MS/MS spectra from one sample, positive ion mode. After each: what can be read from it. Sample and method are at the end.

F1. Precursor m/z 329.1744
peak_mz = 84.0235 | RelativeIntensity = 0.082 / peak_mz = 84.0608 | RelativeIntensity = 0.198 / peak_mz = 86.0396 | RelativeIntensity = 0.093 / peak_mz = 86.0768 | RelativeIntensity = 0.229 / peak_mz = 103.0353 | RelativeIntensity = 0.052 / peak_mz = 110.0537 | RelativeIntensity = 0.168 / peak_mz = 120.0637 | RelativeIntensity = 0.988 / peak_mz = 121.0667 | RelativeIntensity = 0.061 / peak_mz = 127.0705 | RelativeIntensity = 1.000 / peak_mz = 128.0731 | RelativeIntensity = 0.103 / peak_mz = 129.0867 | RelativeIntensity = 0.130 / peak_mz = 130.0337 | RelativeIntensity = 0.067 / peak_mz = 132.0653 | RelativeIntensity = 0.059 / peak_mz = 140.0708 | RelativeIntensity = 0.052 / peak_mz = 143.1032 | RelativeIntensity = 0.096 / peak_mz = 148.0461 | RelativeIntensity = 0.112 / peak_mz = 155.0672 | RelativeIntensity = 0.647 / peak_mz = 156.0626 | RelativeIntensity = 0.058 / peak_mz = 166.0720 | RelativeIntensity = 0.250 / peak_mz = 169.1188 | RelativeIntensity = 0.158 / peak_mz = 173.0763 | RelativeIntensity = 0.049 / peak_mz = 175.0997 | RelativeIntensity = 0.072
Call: Small ions: 140.0708 C7H10NO2+. No formula scored well. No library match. Elutes at 67 s.

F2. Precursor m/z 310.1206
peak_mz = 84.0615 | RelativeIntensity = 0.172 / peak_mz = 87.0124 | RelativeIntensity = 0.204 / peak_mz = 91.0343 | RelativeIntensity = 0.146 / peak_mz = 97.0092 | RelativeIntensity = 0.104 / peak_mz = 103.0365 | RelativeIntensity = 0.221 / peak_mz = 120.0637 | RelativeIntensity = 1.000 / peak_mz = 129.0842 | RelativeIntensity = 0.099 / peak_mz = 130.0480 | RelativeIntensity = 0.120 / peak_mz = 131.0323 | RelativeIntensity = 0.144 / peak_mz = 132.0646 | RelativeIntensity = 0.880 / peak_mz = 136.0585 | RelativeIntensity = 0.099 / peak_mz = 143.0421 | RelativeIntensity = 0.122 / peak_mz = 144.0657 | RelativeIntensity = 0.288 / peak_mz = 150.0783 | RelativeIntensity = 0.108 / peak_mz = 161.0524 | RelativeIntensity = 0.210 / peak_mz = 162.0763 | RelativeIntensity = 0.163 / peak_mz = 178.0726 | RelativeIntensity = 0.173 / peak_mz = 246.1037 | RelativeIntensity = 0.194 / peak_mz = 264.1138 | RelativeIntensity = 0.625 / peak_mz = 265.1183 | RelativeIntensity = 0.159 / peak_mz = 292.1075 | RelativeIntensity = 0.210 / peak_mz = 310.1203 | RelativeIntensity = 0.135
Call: Precursor loses CH2O2 to 264.1138, CH2O2 + H2O to 246.1037. Small ions: 144.0657 C6H10NO3+, 132.0646 C5H10NO3+. No formula scored well. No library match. Elutes at 70 s.

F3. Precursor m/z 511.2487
peak_mz = 127.0702 | RelativeIntensity = 1.000 / peak_mz = 129.0884 | RelativeIntensity = 0.087 / peak_mz = 155.0667 | RelativeIntensity = 0.550 / peak_mz = 171.0628 | RelativeIntensity = 0.096 / peak_mz = 173.0756 | RelativeIntensity = 0.091 / peak_mz = 187.0952 | RelativeIntensity = 0.520 / peak_mz = 188.0976 | RelativeIntensity = 0.098 / peak_mz = 212.1191 | RelativeIntensity = 0.062 | id = C13H14N3+ / peak_mz = 221.1176 | RelativeIntensity = 0.062 | id = C13H17O3+ / peak_mz = 230.1279 | RelativeIntensity = 0.135 | id = C13H16N3O+ / peak_mz = 244.1186 | RelativeIntensity = 0.132 / peak_mz = 268.1204 | RelativeIntensity = 0.147 / peak_mz = 278.1359 | RelativeIntensity = 0.050 / peak_mz = 312.1083 | RelativeIntensity = 0.062 | id = C14H18NO7+ / peak_mz = 325.1395 | RelativeIntensity = 0.100 | id = C15H21N2O6+ / peak_mz = 357.1701 | RelativeIntensity = 0.393 / peak_mz = 408.1740 | RelativeIntensity = 0.072 / peak_mz = 425.1965 | RelativeIntensity = 0.126 / peak_mz = 454.2215 | RelativeIntensity = 0.121 / peak_mz = 455.2160 | RelativeIntensity = 0.106 | id = C20H31N4O8+ / peak_mz = 456.2127 | RelativeIntensity = 0.061 / peak_mz = 511.2507 | RelativeIntensity = 0.208 | id = C22H35N6O8+ precursor
Call: C22H35N6O8+; most likely C22H34N6O8 as [M+H]+. No structure assigned. A better scan would help confirm this. Elutes at 71 s.
Possible structures for C22H34N6O8 [M+H]+ (probability): CC(NC(=O)C1CCCN1C(=O)CNC(=O)C1CC(O)CN1C(=O)C1CCCN1C(=O)CN)C(=O)O 0.35; something else 0.65

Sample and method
MS platform: maXis
Run type: medium control
Time: 72 h anaerobic incubation
Extract: methanol
Medium: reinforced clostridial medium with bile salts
Strain: Propionibacterium acidifaciens F0233
Method: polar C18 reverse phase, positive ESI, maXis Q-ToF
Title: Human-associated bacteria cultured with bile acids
